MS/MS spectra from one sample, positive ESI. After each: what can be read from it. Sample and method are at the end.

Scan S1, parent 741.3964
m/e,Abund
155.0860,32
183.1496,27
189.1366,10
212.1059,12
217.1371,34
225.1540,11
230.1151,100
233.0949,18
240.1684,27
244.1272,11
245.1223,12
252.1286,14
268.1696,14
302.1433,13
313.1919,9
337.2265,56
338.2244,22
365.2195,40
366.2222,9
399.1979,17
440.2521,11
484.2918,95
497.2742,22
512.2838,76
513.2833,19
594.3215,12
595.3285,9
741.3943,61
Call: [M+H]+ of C36H52N8O9; a weak lead is CCC(C)C(NC(=O)C1CCCN1C(=O)CNC(=O)C1CCCN1C(=O)C(N)Cc1ccccc1)C(=O)N1CCCC1C(=O)NC(CC(N)=O)C(=O)O or something close to it. Confidence 0.60. RT = 2.6 min.
Peak assignments: 155.0860: C12H11+ | 183.1496: C10H19N2O+ | 212.1059: C14H14NO+ | 225.1540: C7H21N4O4+ | 252.1286: C7H18N5O5+ | 338.2244: C21H28N3O+ | 741.3943: C36H53N8O9+ precursor
Structure candidates for C36H52N8O9 [M+H]+, most likely first: 0.60 CCC(C)C(NC(=O)C1CCCN1C(=O)CNC(=O)C1CCCN1C(=O)C(N)Cc1ccccc1)C(=O)N1CCCC1C(=O)NC(CC(N)=O)C(=O)O | 0.03 CC(C)CC(NC(=O)C1CCCN1C(=O)CNC(=O)C1CCCN1C(=O)C(N)Cc1ccccc1)C(=O)N1CCCC1C(=O)NC(CC(N)=O)C(=O)O (in silico) | 0.37 not listed

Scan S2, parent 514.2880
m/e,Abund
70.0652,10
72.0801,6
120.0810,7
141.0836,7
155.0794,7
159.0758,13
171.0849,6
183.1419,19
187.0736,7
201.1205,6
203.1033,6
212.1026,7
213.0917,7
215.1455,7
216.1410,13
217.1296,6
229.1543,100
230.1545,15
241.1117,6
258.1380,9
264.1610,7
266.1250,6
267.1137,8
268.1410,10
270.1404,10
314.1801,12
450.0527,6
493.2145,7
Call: C23H40N5O8+; most likely C23H39N5O8 as [M+H]+. No structure assigned. This scan alone may not settle the call. Confidence 0.89. RT = 2.5 min.
Peak assignments: 70.0652: C4H8N+ | 72.0801: C4H10N+ | 120.0810: C8H10N+ | 159.0758: C6H11N2O3+ | 203.1033: C8H15N2O4+ | 212.1026: C9H14N3O3+ | 213.0917: C14H13O2+ | 215.1455: C15H19O+ | 217.1296: C8H17N4O3+ | 229.1543: C11H21N2O3+ | 230.1545: C15H20NO+ | 241.1117: C6H17N4O6+ | 258.1380: C6H20N5O6+ | 264.1610: C15H22NO3+ | 270.1404: C7H20N5O6+

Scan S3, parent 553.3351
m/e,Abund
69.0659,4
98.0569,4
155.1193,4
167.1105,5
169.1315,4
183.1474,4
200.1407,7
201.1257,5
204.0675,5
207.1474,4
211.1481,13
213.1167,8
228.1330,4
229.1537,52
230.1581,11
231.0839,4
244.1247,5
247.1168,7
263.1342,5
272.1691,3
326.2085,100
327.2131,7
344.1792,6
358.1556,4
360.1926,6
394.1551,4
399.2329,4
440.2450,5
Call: [M+H]+ of C26H44N6O7; a weak lead is CCC(C)C(NC(=O)C(N)CC(N)=O)C(=O)N1CCCC1C(=O)N1CCCC1C(=O)NC(CC(C)C)C(=O)O or something close to it. This scan alone may not settle the call. Confidence 0.50. RT = 2.7 min.
Peak assignments: 211.1481: C16H19+ | 228.1330: C10H18N3O3+ | 229.1537: C11H21N2O3+ | 244.1247: C5H18N5O6+ | 263.1342: C9H19N4O5+ | 344.1792: C15H26N3O6+ | 440.2450: C20H34N5O6+
Structure candidates for C26H44N6O7 [M+H]+, most likely first: 0.25 CCC(C)C(NC(=O)C(N)CC(N)=O)C(=O)N1CCCC1C(=O)N1CCCC1C(=O)NC(CC(C)C)C(=O)O | 0.07 CCC(C)C(NC(=O)C1CCCN1C(=O)C1CCCN1C(=O)C(NC(=O)C(N)CC(N)=O)C(C)CC)C(=O)O (in silico) | 0.68 not listed

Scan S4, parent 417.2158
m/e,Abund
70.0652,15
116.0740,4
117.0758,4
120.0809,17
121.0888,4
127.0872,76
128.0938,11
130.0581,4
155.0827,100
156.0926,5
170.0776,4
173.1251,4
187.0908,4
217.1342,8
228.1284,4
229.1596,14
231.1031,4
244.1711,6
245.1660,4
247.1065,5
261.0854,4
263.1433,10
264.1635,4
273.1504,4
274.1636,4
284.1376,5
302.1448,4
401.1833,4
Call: C21H29N4O5+; most likely C21H28N4O5 as [M+H]+. No structure assigned. Class: Polypeptides. This scan alone may not settle the call. Confidence 0.84. RT = 2.5 min.
Peak assignments: 70.0652: C4H8N+ | 120.0809: C8H10N+ | 127.0872: C6H11N2O+ | 155.0827: C7H11N2O2+ | 170.0776: C3H12N3O5+ | 217.1342: C13H17N2O+ | 229.1596: C16H21O+ | 244.1711: C16H22NO+ | 261.0854: C13H13N2O4+ | 263.1433: C19H19O+ | 273.1504: C17H21O3+ | 274.1636: C13H24NO5+ | 284.1376: C16H18N3O2+ | 401.1833: C20H25N4O5+ (loss of CH4)
Structure candidates for C21H28N4O5 [M+H]+, most likely first: 0.12 NCC(=O)N1CCCC1C(=O)NC(Cc1ccccc1)C(=O)N1CCCC1C(=O)O (in silico) | 0.88 not listed

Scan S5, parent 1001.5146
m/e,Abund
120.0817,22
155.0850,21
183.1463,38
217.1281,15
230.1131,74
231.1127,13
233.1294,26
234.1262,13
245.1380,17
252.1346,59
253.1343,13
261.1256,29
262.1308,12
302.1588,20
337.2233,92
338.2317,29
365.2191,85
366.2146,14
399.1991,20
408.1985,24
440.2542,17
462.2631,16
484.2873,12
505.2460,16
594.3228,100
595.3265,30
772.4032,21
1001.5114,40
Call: [M+H]+ of C50H68N10O12; a weak lead is CCC(C)C(NC(=O)C1CCCN1C(=O)CNC(=O)C1CCCN1C(=O)C(Cc1ccccc1)NC(=O)C1CCCN1C(=O)C(N)Cc1ccc(O)cc1)C(=O)N1CCCC1C(=O)NC(CC(N)=O)C(=O)O or something close to it. Confidence 0.50. RT = 2.9 min.
Peak assignments: 120.0817: C8H10N+ | 155.0850: C12H11+ | 233.1294: C13H17N2O2+ | 252.1346: C12H18N3O3+ | 1001.5114: C50H69N10O12+ precursor
Structure candidates for C50H68N10O12 [M+H]+, most likely first: 0.38 CCC(C)C(NC(=O)C1CCCN1C(=O)CNC(=O)C1CCCN1C(=O)C(Cc1ccccc1)NC(=O)C1CCCN1C(=O)C(N)Cc1ccc(O)cc1)C(=O)N1CCCC1C(=O)NC(CC(N)=O)C(=O)O | 0.62 not listed

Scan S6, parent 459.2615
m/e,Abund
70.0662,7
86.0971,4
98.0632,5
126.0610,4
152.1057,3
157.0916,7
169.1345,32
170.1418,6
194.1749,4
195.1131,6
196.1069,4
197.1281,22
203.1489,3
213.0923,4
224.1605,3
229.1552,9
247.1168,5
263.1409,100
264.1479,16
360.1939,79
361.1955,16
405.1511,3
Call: C24H35N4O5+; most likely C24H34N4O5 as [M+H]+. No structure assigned. This scan alone may not settle the call. Confidence 0.72. RT = 2.5 min.
Peak assignments: 70.0662: C4H8N+ | 169.1345: C9H17N2O+ | 195.1131: C10H15N2O2+ | 196.1069: C9H14N3O2+ | 197.1281: C10H17N2O2+ | 229.1552: C11H21N2O3+ | 264.1479: C17H18N3+ | 360.1939: C19H26N3O4+ (loss of C5H9NO)
Structure candidates for C24H34N4O5 [M+H]+, most likely first: 0.10 CC(C)C(N)C(=O)N1CCCC1C(=O)N1CCCC1C(=O)NC(Cc1ccccc1)C(=O)O (in silico) | 0.04 CC(C)C(N)C(=O)N1CCCC1C(=O)NC(Cc1ccccc1)C(=O)N1CCCC1C(=O)O (in silico) | 0.86 not listed

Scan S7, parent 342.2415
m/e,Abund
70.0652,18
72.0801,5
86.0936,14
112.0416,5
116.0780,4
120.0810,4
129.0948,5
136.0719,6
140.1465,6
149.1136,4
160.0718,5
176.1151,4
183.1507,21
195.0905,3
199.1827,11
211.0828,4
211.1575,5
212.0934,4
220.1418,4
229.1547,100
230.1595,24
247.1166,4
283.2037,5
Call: Best ion formula, uncertain: C17H32N3O4+. This scan alone may not settle the call. Confidence 0.74. RT = 2.4 min.
Peak assignments: 70.0652: C4H8N+ | 72.0801: C4H10N+ | 136.0719: C3H10N3O3+ | 160.0718: C5H10N3O3+ | 183.1507: C10H19N2O+ | 199.1827: C11H23N2O+ | 229.1547: C11H21N2O3+ | 283.2037: C15H27N2O3+ (loss of C2H5NO)
Structure candidates for C17H31N3O4 [M+H]+, most likely first: 0.20 diprotin A, CCC(C)C(N)C(=O)N1CCCC1C(=O)NC(C(=O)O)C(C)CC | 0.06 Leu-Pro-Ile, CCC(C)C(NC(=O)C1CCCN1C(=O)C(N)CC(C)C)C(=O)O | 0.05 Ile-Pro-Leu, CCC(C)C(N)C(=O)N1CCCC1C(=O)NC(CC(C)C)C(=O)O | 0.69 not listed

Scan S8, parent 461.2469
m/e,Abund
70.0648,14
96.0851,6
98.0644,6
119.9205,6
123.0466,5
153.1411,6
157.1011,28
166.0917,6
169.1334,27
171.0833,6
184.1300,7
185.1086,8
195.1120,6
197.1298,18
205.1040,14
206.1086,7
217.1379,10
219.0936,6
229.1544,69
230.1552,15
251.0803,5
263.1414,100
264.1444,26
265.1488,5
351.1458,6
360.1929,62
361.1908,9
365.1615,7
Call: Best ion formula, uncertain: C20H37N4O6S+. This scan alone may not settle the call. Confidence 0.72. RT = 2.5 min.
Peak assignments: 70.0648: C4H8N+ | 123.0466: C4H11O2S+ | 157.1011: C12H13+ | 169.1334: C9H17N2O+ | 171.0833: C9H15OS+ | 195.1120: C10H15N2O2+ | 197.1298: C10H17N2O2+ | 205.1040: C13H17S+ | 217.1379: C10H21N2OS+ | 229.1544: C11H21N2O3+
Structure candidates for C20H36N4O6S [M+H]+, most likely first: 0.08 CCC(C)C(NC(=O)C1CCCN1C(=O)C(CCSC)NC(=O)C(N)C(C)O)C(=O)O (in silico) | 0.04 CSCCC(NC(=O)C(N)C(C)O)C(=O)N1CCCC1C(=O)NC(CC(C)C)C(=O)O (in silico) | 0.88 not listed

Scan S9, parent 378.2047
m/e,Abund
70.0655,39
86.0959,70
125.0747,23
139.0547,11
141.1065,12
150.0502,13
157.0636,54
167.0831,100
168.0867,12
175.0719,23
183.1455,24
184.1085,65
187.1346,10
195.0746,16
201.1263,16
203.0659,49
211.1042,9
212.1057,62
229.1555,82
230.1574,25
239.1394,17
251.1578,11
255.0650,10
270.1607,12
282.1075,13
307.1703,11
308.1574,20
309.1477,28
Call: Best ion formula, uncertain: C19H28N3O5+. This scan alone may not settle the call. Confidence 0.75. RT = 2.6 min.
Peak assignments: 70.0655: C4H8N+ | 86.0959: C5H12N+ | 139.0547: C11H7+ | 150.0502: C3H8N3O4+ | 167.0831: C8H11N2O2+ | 175.0719: C6H11N2O4+ | 184.1085: C8H14N3O2+ | 187.1346: C10H19O3+ | 195.0746: C9H11N2O3+ | 201.1263: C14H17O+ | 203.0659: C7H11N2O5+ | 212.1057: C14H14NO+ | 229.1555: C11H21N2O3+ | 239.1394: C12H19N2O3+ | 251.1578: C10H23N2O5+ | 270.1607: C16H20N3O+ | 282.1075: C12H16N3O5+ (loss of C7H12) | 308.1574: C15H22N3O4+ (loss of C4H6O)

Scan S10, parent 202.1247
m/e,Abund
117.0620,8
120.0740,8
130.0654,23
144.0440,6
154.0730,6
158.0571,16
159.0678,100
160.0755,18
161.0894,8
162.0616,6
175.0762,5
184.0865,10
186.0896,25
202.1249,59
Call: C13H16NO+; most likely C13H15NO as [M+H]+. No structure assigned. Class: Quinolines and derivatives. Confidence 0.79. RT = 2.9 min.
Peak assignments: 130.0654: C9H8N+ (loss of C4H8O) | 144.0440: C9H6NO+ (loss of C4H10) | 160.0755: C10H10NO+ (loss of C3H6) | 186.0896: C12H12NO+ (loss of CH4) | 202.1249: C13H16NO+ precursor
Structure candidates for C13H15NO [M+H]+, most likely first: 0.25 2-butyl-1H-quinolin-4-one, CCCCc1cc(=O)c2ccccc2[nH]1 | 0.03 2-(2-methylpropyl)-1H-quinolin-4-one, CC(C)Cc1cc(=O)c2ccccc2[nH]1 | 0.72 not listed

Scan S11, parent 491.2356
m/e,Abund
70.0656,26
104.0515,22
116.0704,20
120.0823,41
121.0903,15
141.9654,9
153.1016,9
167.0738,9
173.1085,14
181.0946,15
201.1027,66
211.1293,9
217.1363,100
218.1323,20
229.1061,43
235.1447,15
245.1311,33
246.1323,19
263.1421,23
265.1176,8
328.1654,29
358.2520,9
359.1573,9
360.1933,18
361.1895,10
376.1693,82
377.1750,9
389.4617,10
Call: Best ion formula, uncertain: C24H35N4O5S+. This scan alone may not settle the call. Confidence 0.63. RT = 2.8 min.
Peak assignments: 70.0656: C4H8N+ | 104.0515: C4H10NS+ | 116.0704: C5H10NO2+ | 153.1016: C8H13N2O+ | 167.0738: C6H15O3S+ | 173.1085: C11H13N2+ | 201.1027: C12H13N2O+ | 211.1293: C7H19N2O5+ | 217.1363: C10H21N2OS+ | 218.1323: C9H20N3OS+ | 265.1176: C13H17N2O4+ | 358.2520: C21H32N3O2+

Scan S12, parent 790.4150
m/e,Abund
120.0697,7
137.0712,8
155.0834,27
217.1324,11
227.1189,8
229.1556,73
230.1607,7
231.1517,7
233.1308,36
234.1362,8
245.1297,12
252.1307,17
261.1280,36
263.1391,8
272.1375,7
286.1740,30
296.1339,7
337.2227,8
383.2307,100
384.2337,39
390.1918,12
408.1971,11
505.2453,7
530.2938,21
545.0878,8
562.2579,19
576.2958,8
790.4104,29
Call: [M+H]+ of C41H55N7O9; a weak lead is CCC(C)C(NC(=O)C1CCCN1C(=O)CNC(=O)C1CCCN1C(=O)C(Cc1ccccc1)NC(=O)C1CCCN1C(=O)C(N)Cc1ccc(O)cc1)C(=O)O or something close to it. Confidence 0.66. RT = 3.0 min.
Peak assignments: 137.0712: C7H9N2O+ | 155.0834: C7H11N2O2+ | 217.1324: C13H17N2O+ | 227.1189: C14H15N2O+ | 229.1556: C11H21N2O3+ | 231.1517: C14H19N2O+ | 252.1307: C7H18N5O5+ | 263.1391: C14H19N2O3+ | 790.4104: C41H56N7O9+ precursor
Structure candidates for C41H55N7O9 [M+H]+, most likely first: 0.66 CCC(C)C(NC(=O)C1CCCN1C(=O)CNC(=O)C1CCCN1C(=O)C(Cc1ccccc1)NC(=O)C1CCCN1C(=O)C(N)Cc1ccc(O)cc1)C(=O)O | 0.34 not listed

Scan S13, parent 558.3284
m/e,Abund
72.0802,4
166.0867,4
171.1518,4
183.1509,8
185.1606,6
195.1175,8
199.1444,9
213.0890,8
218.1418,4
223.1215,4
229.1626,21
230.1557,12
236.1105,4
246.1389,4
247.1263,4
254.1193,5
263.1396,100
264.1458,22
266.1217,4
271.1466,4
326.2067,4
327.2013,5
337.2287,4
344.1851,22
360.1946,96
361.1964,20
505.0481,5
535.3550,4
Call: Best ion formula, uncertain: C29H44N5O6+. Confidence 0.55. RT = 2.7 min.
Peak assignments: 72.0802: C4H10N+ | 183.1509: C10H19N2O+ | 195.1175: C15H15+ | 199.1444: C10H19N2O2+ | 230.1557: C15H20NO+ | 236.1105: C9H18NO6+ | 254.1193: C16H16NO2+ | 263.1396: C14H19N2O3+ | 327.2013: C15H27N4O4+ | 337.2287: C22H29N2O+ | 360.1946: C19H26N3O4+

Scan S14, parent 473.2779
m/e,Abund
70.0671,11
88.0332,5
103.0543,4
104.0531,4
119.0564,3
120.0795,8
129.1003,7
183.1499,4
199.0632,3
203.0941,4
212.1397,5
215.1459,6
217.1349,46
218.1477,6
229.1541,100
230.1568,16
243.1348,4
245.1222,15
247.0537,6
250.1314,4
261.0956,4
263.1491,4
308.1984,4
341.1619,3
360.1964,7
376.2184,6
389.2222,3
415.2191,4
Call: C25H37N4O5+; most likely C25H36N4O5 as [M+H]+. No structure assigned. This scan alone may not settle the call. Confidence 0.93. RT = 2.8 min.
Peak assignments: 103.0543: C8H7+ | 120.0795: C8H10N+ | 129.1003: C6H13N2O+ | 212.1397: C10H18N3O2+ | 217.1349: C13H17N2O+ | 218.1477: C9H20N3O3+ | 229.1541: C11H21N2O3+ | 243.1348: C11H19N2O4+ | 245.1222: C9H17N4O4+ | 263.1491: C13H19N4O2+ | 360.1964: C24H26NO2+
Structure candidates for C25H36N4O5 [M+H]+, most likely first: 0.17 CCC(C)C(NC(=O)C1CCCN1C(=O)C(Cc1ccccc1)NC(=O)C1CCCN1)C(=O)O (in silico) | 0.03 CC(C)CC(NC(=O)C1CCCN1C(=O)C(Cc1ccccc1)NC(=O)C1CCCN1)C(=O)O (in silico) | 0.80 not listed

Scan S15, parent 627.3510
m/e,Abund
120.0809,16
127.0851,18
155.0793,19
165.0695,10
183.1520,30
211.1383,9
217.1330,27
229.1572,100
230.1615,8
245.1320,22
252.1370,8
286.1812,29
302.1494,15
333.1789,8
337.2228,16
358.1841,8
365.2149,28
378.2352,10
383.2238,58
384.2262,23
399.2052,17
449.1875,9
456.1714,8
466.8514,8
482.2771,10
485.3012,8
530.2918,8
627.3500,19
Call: [M+H]+ of C32H46N6O7; a weak lead is Isoleucine, L-prolyl-phenylalanyl-prolylglycyl-prolyl-, CCC(C)C(NC(=O)C1CCCN1C(=O)CNC(=O)C1CCCN1C(=O)C(Cc1ccccc1)NC(=O)C1CCCN1)C(=O)O or something close to it. Confidence 0.67. RT = 2.9 min.
Peak assignments: 120.0809: C8H10N+ | 165.0695: C13H9+ | 211.1383: C6H19N4O4+ | 217.1330: C13H17N2O+ | 245.1320: C19H17+ | 286.1812: C18H24NO2+ | 399.2052: C21H27N4O4+ | 456.1714: C23H26N3O7+ | 627.3500: C32H47N6O7+ precursor
Structure candidates for C32H46N6O7 [M+H]+, most likely first: 0.67 Isoleucine, L-prolyl-phenylalanyl-prolylglycyl-prolyl-, CCC(C)C(NC(=O)C1CCCN1C(=O)CNC(=O)C1CCCN1C(=O)C(Cc1ccccc1)NC(=O)C1CCCN1)C(=O)O | 0.03 CC(C)CC(NC(=O)C1CCCN1C(=O)CNC(=O)C1CCCN1C(=O)C(Cc1ccccc1)NC(=O)C1CCCN1)C(=O)O (in silico) | 0.30 not listed

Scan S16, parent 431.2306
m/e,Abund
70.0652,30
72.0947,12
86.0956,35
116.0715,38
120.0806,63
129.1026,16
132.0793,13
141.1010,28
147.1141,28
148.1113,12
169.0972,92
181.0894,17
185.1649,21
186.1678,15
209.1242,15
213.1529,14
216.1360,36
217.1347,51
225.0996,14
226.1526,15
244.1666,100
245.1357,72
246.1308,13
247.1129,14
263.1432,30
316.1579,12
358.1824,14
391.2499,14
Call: C22H31N4O5+; most likely C22H30N4O5 as [M+H]+. No structure assigned. This scan alone may not settle the call. Confidence 0.80. RT = 2.5 min.
Peak assignments: 70.0652: C4H8N+ | 86.0956: C5H12N+ | 116.0715: C5H10NO2+ | 120.0806: C8H10N+ | 129.1026: C6H13N2O+ | 132.0793: C9H10N+ | 141.1010: C7H13N2O+ | 147.1141: C6H15N2O2+ | 148.1113: C10H14N+ | 169.0972: C8H13N2O2+ | 185.1649: C10H21N2O+ | 209.1242: C6H17N4O4+ | 217.1347: C13H17N2O+ | 226.1526: C11H20N3O2+ | 244.1666: C11H22N3O3+ | 245.1357: C12H21O5+ | 246.1308: C11H20NO5+ | 263.1432: C19H19O+
Structure candidates for C22H30N4O5 [M+H]+, most likely first: 0.16 CC(N)C(=O)N1CCCC1C(=O)NC(Cc1ccccc1)C(=O)N1CCCC1C(=O)O (in silico) | 0.84 not listed

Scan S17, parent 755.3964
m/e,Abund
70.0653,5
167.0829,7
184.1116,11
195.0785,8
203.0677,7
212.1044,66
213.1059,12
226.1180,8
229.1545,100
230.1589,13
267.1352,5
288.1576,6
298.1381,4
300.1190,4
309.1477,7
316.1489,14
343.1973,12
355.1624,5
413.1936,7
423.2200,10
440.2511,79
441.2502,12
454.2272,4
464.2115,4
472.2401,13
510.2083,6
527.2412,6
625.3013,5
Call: C33H55N8O12+; most likely C33H54N8O12 as [M+H]+. No structure assigned. Confidence 0.87. RT = 2.6 min.
Peak assignments: 70.0653: C4H8N+ | 167.0829: C8H11N2O2+ | 184.1116: C13H14N+ | 226.1180: C10H16N3O3+

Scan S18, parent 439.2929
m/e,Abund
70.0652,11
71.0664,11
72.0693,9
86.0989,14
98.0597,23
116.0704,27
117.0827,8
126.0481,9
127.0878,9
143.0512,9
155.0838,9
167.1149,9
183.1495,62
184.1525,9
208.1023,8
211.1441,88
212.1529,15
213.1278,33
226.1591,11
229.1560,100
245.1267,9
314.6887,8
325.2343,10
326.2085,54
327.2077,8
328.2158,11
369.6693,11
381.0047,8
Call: Best ion formula, uncertain: C22H39N4O5+. Confidence 0.58. RT = 2.5 min.
Peak assignments: 70.0652: C4H8N+ | 98.0597: C5H8NO+ | 116.0704: C5H10NO2+ | 127.0878: C6H11N2O+ | 155.0838: C12H11+ | 167.1149: C4H15N4O3+ | 183.1495: C10H19N2O+ | 211.1441: C11H19N2O2+ | 213.1278: C15H17O+ | 226.1591: C16H20N+ | 245.1267: C9H17N4O4+ | 325.2343: C19H33O4+ | 327.2077: C20H27N2O2+

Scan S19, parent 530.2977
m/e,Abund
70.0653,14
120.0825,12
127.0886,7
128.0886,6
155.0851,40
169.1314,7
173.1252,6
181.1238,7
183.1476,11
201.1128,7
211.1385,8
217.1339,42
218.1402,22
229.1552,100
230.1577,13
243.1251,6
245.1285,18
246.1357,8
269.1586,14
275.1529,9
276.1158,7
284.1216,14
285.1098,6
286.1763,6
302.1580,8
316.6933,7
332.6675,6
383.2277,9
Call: Best ion formula, uncertain: C27H40N5O6+. This scan alone may not settle the call. Confidence 0.64. RT = 2.6 min.
Peak assignments: 70.0653: C4H8N+ | 120.0825: C8H10N+ | 155.0851: C12H11+ | 181.1238: C11H17O2+ | 211.1385: C6H19N4O4+ | 217.1339: C13H17N2O+ | 229.1552: C11H21N2O3+ | 245.1285: C14H17N2O2+ | 269.1586: C12H21N4O3+ | 284.1216: C12H18N3O5+ | 286.1763: C13H24N3O4+ | 383.2277: C18H31N4O5+
Structure candidates for C27H39N5O6 [M+H]+, most likely first: 0.20 CCC(C)C(NC(=O)C1CCCN1C(=O)CNC(=O)C1CCCN1C(=O)C(N)Cc1ccccc1)C(=O)O | 0.04 CC(C)CC(NC(=O)C1CCCN1C(=O)CNC(=O)C1CCCN1C(=O)C(N)Cc1ccccc1)C(=O)O (in silico) | 0.76 not listed

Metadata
Source: Pseudomonas aeruginosa
Instrument: microTOF LC
Preparation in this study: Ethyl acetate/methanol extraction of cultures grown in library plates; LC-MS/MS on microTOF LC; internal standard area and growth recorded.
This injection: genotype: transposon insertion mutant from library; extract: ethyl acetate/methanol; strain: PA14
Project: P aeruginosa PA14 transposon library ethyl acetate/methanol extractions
